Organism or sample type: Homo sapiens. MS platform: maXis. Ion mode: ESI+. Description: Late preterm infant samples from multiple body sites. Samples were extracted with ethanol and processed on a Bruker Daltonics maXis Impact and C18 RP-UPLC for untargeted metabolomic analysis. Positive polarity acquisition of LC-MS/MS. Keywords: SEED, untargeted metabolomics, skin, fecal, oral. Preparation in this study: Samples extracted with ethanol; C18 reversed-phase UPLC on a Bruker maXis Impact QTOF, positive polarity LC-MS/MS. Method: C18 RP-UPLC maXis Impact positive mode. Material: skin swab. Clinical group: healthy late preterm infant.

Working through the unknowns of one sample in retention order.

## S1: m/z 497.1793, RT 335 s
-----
[497.1782, 100%] = C25H30NaO9+ precursor
[495.2904, 7%]
[495.2575, 6%]
[495.1934, 4%]
[381.1037, 5%]
[285.0653, 8%]
[277.0638, 6%]
[262.1071, 4%]
[261.1084, 49%] = C13H18NaO4+
[215.0199, 4%] = C8H7O7+
[197.0165, 7%]
[125.0959, 5%] = C8H13O+
-----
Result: Likely formula C25H30O9 ([M+Na]+, ion C25H30NaO9+). Likely class: Benzene and substituted derivatives. A better scan would help confirm this. Estimated probability 0.86.

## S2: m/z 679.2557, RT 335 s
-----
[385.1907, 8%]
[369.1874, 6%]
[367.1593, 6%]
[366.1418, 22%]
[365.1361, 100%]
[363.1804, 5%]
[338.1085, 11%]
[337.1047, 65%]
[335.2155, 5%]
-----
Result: Candidate ion formulas, none certain: C40H39O10+, score 0.21.

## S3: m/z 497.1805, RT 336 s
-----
[497.1809, 100%] = C25H30NaO9+ precursor
[495.2846, 3%]
[381.0952, 9%] = C19H18NaO7+
[305.0967, 3%] = C14H18NaO6+
[277.0775, 2%]
[262.1151, 2%]
[261.1087, 19%] = C13H18NaO4+
[233.0794, 11%]
[197.0149, 1%]
[157.0866, 2%] = C8H13O3+
[145.1030, 1%]
-----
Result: Likely formula C25H30O9 ([M+Na]+, ion C25H30NaO9+). Likely class: Benzene and substituted derivatives. A better scan would help confirm this. Estimated probability 0.87.

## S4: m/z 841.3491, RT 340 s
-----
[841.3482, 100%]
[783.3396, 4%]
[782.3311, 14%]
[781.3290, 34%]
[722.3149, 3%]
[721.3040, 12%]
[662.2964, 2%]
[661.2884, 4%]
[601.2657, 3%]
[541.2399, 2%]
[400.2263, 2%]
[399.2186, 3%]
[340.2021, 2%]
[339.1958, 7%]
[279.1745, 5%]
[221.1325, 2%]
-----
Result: Neutral losses: C2H4O2 to 781.3290, C6H12O6 to 661.2884.

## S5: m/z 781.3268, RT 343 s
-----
[781.3267, 100%] = C36H54NaO17+ precursor
[723.3081, 5%]
[722.3195, 17%]
[721.3044, 36%] = C34H50NaO15+ (C2H4O2 lost)
[662.2888, 6%]
[661.2888, 9%]
[601.2643, 8%]
[541.2437, 6%]
[409.1646, 4%]
[396.2166, 5%]
[395.2010, 4%]
[393.2311, 6%] = C22H33O6+
[339.1969, 9%]
[279.1743, 23%]
-----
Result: Likely formula C36H54O17 ([M+Na]+, ion C36H54NaO17+). A better scan would help confirm this. Estimated probability 0.75.

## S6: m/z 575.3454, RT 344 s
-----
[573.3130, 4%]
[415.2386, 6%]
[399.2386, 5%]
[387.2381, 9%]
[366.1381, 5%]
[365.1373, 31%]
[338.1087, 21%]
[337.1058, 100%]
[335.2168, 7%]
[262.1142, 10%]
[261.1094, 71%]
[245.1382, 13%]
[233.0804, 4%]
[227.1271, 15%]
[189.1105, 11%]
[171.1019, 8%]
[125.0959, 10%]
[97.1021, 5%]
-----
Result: Tentative composition C29H51O11+. A better scan would help confirm this. Some main peaks are unassigned, so the spectrum may be mixed.

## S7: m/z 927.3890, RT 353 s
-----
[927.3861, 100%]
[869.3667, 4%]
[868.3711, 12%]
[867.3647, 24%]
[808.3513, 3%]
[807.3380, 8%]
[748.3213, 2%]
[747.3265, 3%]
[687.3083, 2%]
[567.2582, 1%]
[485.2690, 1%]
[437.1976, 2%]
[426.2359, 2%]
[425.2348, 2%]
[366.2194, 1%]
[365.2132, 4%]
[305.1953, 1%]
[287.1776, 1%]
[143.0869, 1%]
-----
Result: Neutral losses: C2H4O2 to 867.3647, C6H12O6 to 747.3265.

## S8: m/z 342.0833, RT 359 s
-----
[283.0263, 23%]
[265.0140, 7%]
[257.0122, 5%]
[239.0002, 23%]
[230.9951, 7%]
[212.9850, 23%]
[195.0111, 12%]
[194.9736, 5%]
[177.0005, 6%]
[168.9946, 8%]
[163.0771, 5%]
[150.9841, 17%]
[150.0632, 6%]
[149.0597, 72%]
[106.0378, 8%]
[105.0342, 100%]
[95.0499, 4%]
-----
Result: Likely calcium adduct ion: CaC17H19N2OCl+. Estimated probability 0.55.

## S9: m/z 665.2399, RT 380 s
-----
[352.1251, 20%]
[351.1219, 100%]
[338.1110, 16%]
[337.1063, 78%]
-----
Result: Candidate ion formulas, none certain: C32H41O15+, score 0.14; C39H37O10+, score 0.09.

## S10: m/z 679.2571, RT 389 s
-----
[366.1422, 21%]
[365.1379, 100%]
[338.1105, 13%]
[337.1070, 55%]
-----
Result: Tentative composition C38H40NaO10+. This ion alone may not settle the call. Estimated probability 0.50.

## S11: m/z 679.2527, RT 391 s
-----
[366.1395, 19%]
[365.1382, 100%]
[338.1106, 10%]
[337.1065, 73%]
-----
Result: Tentative composition C38H40NaO10+. This ion alone may not settle the call. Estimated probability 0.68.

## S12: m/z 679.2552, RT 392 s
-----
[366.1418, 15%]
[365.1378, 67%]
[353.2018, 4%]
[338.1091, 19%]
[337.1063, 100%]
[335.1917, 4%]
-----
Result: Tentative composition C38H40NaO10+. This ion alone may not settle the call. Estimated probability 0.73.

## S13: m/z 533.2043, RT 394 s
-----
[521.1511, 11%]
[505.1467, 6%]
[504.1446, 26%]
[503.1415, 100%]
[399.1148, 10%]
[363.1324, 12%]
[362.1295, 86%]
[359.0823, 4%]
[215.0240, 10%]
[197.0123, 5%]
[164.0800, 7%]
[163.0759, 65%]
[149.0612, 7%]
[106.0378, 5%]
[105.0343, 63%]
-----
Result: Tentative composition C26H26FN8O4+. The call may need more than this one scan. Estimated probability 0.57.
Chance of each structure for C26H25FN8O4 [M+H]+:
C#CCN(Cc1cc2c(=O)[nH]c(C)nc2cc1C)c1ccc(C(=O)NC(CCc2nn[nH]n2)C(=O)O)c(F)c1, p=0.43
something else, p=0.57

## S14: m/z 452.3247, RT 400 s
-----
[450.2914, 8%]
[449.2947, 14%]
[331.1559, 16%]
[318.1999, 8%]
[317.1955, 32%]
[311.0457, 9%]
[295.0735, 17%]
[261.1318, 15%]
[217.1060, 13%] = C10H17O5+
[173.0807, 29%] = C8H13O4+
[163.1337, 50%] = C8H19O3+
[163.0753, 11%] = C10H11O2+
[157.0875, 38%] = C8H13O3+
[156.0720, 10%]
[155.0719, 100%] = C8H11O3+
[149.0593, 11%] = C9H9O2+
[145.1232, 35%] = C8H17O2+
[111.0435, 10%] = C6H7O2+
[105.0342, 24%] = C7H5O+
[101.0991, 9%]
[89.0609, 29%] = C4H9O2+
-----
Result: [M+NH4]+ of C22H42O8; best candidate, uncertain: Bis[2-(2-butoxyethoxy)ethyl] hexandioate, CCCCOCCOCCOC(=O)CCCCC(=O)OCCOCCOCCCC. Estimated probability 0.66.
Chance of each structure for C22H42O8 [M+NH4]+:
Bis[2-(2-butoxyethoxy)ethyl] hexandioate, CCCCOCCOCCOC(=O)CCCCC(=O)OCCOCCOCCCC, p=0.66
bis[2-[2-(2-methylpropoxy)ethoxy]ethyl] hexanedioate, CC(C)COCCOCCOC(=O)CCCCC(=O)OCCOCCOCC(C)C, p=0.05
something else, p=0.29

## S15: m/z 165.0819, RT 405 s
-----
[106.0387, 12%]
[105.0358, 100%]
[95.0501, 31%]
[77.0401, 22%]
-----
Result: Tentative composition C10H11O2+. The selected precursor is its M+2 isotope peak.
